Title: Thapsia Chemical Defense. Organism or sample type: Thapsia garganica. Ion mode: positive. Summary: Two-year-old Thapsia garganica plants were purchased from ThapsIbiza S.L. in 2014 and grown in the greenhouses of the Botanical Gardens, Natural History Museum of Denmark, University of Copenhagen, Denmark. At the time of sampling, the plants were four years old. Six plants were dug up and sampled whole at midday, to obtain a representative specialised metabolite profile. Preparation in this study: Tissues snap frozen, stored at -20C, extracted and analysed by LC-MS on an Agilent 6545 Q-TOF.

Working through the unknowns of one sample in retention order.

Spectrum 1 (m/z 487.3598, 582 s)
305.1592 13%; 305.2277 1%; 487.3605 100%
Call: Best ion formula, uncertain: C25H52NaO7+. A better scan would help confirm this.

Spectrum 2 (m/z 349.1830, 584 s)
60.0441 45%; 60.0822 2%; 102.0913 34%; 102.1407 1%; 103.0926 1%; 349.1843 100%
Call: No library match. No confident formula. By mass alone: 60.0441 C2H6NO+.

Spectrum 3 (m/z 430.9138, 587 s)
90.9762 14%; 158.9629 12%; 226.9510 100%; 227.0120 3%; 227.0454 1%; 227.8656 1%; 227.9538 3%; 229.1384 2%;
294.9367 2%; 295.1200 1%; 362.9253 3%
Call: Likely inorganic or metal-containing ion.

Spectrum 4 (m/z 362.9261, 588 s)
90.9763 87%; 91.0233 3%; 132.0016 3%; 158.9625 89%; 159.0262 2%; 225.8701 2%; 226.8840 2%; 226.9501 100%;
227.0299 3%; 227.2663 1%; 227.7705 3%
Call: Likely inorganic or metal-containing ion.

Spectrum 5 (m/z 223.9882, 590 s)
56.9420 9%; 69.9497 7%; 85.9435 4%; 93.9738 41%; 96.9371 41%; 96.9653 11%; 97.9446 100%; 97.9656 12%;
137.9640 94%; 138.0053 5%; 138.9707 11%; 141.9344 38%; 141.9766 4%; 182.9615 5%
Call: Likely inorganic or metal-containing ion.

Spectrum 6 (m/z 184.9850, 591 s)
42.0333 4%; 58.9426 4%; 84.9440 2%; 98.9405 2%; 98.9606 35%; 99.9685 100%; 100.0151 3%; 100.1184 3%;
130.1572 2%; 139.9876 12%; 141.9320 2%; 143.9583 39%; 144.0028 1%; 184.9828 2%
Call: Likely inorganic or metal-containing ion.

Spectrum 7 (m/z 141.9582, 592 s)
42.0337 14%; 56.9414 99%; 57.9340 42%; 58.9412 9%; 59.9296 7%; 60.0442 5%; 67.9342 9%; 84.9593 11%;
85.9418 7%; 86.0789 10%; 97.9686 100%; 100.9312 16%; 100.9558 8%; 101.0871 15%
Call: Likely inorganic or metal-containing ion.

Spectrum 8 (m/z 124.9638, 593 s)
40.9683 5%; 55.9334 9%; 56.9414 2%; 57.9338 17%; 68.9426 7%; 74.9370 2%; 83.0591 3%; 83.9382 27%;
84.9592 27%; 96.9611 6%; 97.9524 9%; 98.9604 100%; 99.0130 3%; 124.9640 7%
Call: Likely inorganic or metal-containing ion.
